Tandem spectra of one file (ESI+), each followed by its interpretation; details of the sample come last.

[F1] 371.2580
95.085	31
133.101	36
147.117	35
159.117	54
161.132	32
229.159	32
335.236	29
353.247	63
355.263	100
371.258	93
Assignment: Composition C24H35O3+; not identified further. Class: Steroids and steroid derivatives. It comes off at 4.1 min.
Peak assignments: 95.085: C7H11+; 133.101: C10H13+; 147.117: C11H15+; 159.117: C12H15+; 161.132: C12H17+; 229.159: C16H21O+; 335.236: C24H31O+ loss of 2 H2O; 353.247: C24H33O2+ loss of H2O; 371.258: C24H35O3+ (precursor)

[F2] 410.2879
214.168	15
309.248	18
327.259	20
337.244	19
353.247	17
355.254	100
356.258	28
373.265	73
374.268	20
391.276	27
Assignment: Ion formula probably C23H40NO5+. A better scan would help confirm this. Some main peaks are unassigned, so the spectrum may be mixed. It comes off at 4.1 min.

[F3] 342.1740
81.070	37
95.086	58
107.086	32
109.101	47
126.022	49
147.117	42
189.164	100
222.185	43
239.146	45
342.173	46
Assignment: Ion formula probably C17H28NO4S+. It comes off at 4.2 min.
Peak assignments: 81.070: C6H9+; 95.086: C7H11+; 107.086: C8H11+; 109.101: C8H13+; 126.022: C2H8NO3S+; 147.117: C11H15+; 189.164: C14H21+; 222.185: C14H24NO+; 239.146: C14H23OS+; 342.173: C17H28NO4S+ (precursor)

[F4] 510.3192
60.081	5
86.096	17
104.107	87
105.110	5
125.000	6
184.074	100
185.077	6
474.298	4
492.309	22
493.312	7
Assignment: A weak lead: LPC 16:1;O, C24H48NO8P, [M+H]+. It comes off at 4.1 min.
Peak assignments: 60.081: C3H10N+; 86.096: C5H12N+; 104.107: C5H14NO+; 125.000: C2H6O4P+; 184.074: C5H15NO4P+; 492.309: C24H47NO7P+ loss of H2O

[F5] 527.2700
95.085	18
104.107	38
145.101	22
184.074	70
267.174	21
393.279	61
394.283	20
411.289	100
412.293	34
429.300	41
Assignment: Small ions: 145.101 C11H13+, 104.107 C5H14NO+, 95.085 C7H11+. It comes off at 4.2 min.

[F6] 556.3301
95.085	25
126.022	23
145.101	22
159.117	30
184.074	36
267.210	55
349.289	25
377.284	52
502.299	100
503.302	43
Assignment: Losses from the precursor: 3 H2O to 502.299. Small ions: 159.117 C12H15+, 145.101 C11H13+, 95.085 C7H11+. Ranked ion formulas (unconfirmed): C29H50NO7S+, score 0.39; C32H46NO7+, score 0.09. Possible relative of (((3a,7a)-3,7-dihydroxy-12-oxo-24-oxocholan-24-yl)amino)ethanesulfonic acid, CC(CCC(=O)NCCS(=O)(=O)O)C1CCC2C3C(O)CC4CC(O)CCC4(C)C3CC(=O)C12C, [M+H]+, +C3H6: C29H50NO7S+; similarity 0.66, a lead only. It comes off at 4.2 min.

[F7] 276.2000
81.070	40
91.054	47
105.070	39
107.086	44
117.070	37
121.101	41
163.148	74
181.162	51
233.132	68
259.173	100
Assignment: Ion formula probably C14H30NO2S+. A better scan would help confirm this. It comes off at 4.2 min.
Peak assignments: 81.070: C6H9+; 91.054: C7H7+; 105.070: C8H9+; 107.086: C8H11+; 117.070: C9H9+; 121.101: C9H13+; 163.148: C12H19+; 259.173: C14H27O2S+ loss of NH3

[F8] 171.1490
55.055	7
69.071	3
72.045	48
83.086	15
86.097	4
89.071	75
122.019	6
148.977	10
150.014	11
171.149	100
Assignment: Tentatively 3-Cyclohexyl-1,1-dimethylurea, CN(C)C(=O)NC1CCCCC1 (C9H18N2O, [M+H]+). It comes off at 4.2 min.
Possible structures for C9H18N2O [M+H]+ (probability): 3-Cyclohexyl-1,1-dimethylurea, CN(C)C(=O)NC1CCCCC1 (62%); something else (38%)
Peak assignments: 55.055: C4H7+; 69.071: C5H9+; 72.045: C3H6NO+ loss of C6H13N; 83.086: C6H11+ loss of C3H8N2O; 86.097: C5H12N+ loss of C4H7NO; 89.071: C3H9N2O+ loss of C6H10; 171.149: C9H19N2O+ (precursor)

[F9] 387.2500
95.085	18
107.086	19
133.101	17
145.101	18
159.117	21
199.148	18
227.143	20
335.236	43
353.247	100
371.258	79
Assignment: Composition C24H35O4+; not identified further. Class: Steroids and steroid derivatives. It comes off at 4.1 min.
Peak assignments: 95.085: C7H11+; 107.086: C8H11+; 133.101: C10H13+; 145.101: C11H13+; 159.117: C12H15+; 199.148: C15H19+; 227.143: C16H19O+

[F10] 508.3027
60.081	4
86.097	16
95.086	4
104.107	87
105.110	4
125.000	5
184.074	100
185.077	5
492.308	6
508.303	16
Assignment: C24H47NO8P+; most likely C24H46NO8P as [M+H]+. No structure assigned. Class: Glycerophospholipids. It comes off at 4.2 min.
Peak assignments: 86.097: C5H12N+; 95.086: C7H11+; 104.107: C5H14NO+; 125.000: C2H6O4P+; 184.074: C5H15NO4P+; 508.303: C24H47NO8P+ (precursor)

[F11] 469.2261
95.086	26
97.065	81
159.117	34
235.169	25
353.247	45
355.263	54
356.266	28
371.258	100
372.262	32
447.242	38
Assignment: C24H37O7S+; most likely C24H36O7S as [M+H]+. No structure assigned. Class: Steroids and steroid derivatives. It comes off at 4.2 min.
Peak assignments: 95.086: C7H11+; 97.065: C6H9O+; 159.117: C12H15+; 235.169: C15H23O2+; 371.258: C24H35O3+ loss of H2O4S

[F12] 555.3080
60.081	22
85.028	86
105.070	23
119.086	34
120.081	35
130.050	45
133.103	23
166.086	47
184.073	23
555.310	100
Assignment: Ion formula probably C26H48N2NaO7S+. Another ion of the same compound would help confirm this. It comes off at 4.2 min.
Peak assignments: 60.081: C3H10N+; 85.028: C4H5O2+; 105.070: C8H9+; 119.086: C9H11+; 120.081: C8H10N+; 130.050: C5H8NO3+; 166.086: C9H12NO2+; 555.310: C26H48N2NaO7S+ (precursor)

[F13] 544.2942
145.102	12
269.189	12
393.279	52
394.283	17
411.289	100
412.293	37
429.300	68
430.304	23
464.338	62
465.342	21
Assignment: Ion formula probably C27H46NO8S+. It comes off at 4.2 min.

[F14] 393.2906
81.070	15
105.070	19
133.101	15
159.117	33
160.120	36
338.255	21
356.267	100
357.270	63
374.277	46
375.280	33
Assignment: Losses from the precursor: H2O to 375.280, 2 H2O to 357.270. Small ions: 159.117 C12H15+, 133.101 C10H13+, 105.070 C8H9+, 81.070 C6H9+. It comes off at 4.1 min.

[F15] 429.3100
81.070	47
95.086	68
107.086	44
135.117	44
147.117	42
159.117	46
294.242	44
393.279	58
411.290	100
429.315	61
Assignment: Small ions: 159.117 C12H15+, 147.117 C11H15+, 135.117 C10H15+, 107.086 C8H11+, 95.086 C7H11+, 81.070 C6H9+. It comes off at 4.2 min.

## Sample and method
Source: Mus musculus
MS platform: Q Exactive
Run details: time: age 15 weeks; method: RPLC positive mode Q Exactive; treatment: air (control); medium: high-fat diet; material: feces; health: healthy; genotype: Ldlr knockout
Title: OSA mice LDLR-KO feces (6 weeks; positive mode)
